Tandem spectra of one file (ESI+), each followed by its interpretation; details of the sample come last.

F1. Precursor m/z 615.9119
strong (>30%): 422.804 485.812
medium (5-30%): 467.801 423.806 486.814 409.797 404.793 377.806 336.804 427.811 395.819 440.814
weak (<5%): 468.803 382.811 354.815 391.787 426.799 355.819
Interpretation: Reads as inorganic or metal-containing ion. Retention time: 41.5 min. Energy setting: 30.

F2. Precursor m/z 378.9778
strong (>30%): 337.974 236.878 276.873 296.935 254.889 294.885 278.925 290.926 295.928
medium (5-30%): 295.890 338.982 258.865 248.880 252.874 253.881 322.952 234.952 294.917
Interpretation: Reads as inorganic or metal-containing ion. The spectrum may be mixed. Retention time: 41.5 min. Energy setting: 30.

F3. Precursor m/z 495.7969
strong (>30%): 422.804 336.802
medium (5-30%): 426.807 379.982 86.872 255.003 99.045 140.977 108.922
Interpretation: Reads as inorganic or metal-containing ion. Retention time: 41.6 min. Energy setting: 30.

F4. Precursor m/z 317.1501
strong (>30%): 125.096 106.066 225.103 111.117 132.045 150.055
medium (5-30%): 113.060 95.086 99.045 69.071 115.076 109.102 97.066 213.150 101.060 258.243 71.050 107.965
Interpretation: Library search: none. Formula candidates: C17H21N2O4+ 0.34. Retention time: 41.7 min. Energy setting: 30.

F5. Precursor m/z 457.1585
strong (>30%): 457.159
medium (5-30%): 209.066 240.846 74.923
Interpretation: Composition C21H26N2NaO8+; not identified further. This ion alone may not settle the call. Retention time: 41.8 min. Energy setting: 30.

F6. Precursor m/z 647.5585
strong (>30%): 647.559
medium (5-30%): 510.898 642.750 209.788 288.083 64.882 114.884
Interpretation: Composition C39H76NaO5+; not identified further. This ion alone may not settle the call. Retention time: 41.8 min. Energy setting: 30.

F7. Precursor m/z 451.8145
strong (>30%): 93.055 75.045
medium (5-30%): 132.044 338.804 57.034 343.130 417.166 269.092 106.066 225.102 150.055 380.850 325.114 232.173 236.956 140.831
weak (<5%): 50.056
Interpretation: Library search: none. No confident formula. The spectrum may be mixed. Retention time: 41.9 min. Energy setting: 30.

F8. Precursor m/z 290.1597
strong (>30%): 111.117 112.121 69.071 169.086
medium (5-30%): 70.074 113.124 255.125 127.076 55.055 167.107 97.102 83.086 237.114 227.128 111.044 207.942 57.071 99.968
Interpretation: Ion formula probably C13H24NO6+. Retention time: 42.1 min. Energy setting: 30.
Assigned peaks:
  55.055 C4H7+
  57.071 C4H9+
  69.071 C5H9+
  83.086 C6H11+
  97.102 C7H13+ (C6H11NO6 lost)
  111.044 C6H7O2+ (C7H17NO4 lost)
  111.117 C8H15+ (C5H9NO6 lost)
  127.076 C7H11O2+ (C6H13NO4 lost)
  167.107 C10H15O2+ (C3H9NO4 lost)
  169.086 C9H13O3+ (C4H11NO3 lost)
  227.128 C12H19O4+ (CH5NO2 lost)
  237.114 C13H17O4+ (2 H2O + NH3 lost)

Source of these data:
Species named by the depositors: Reticulitermes speratus
Instrument: Q Exactive
Sample metadata: organism: Reticulitermes speratus; tissue: Queen food; isolate: QF_MT552
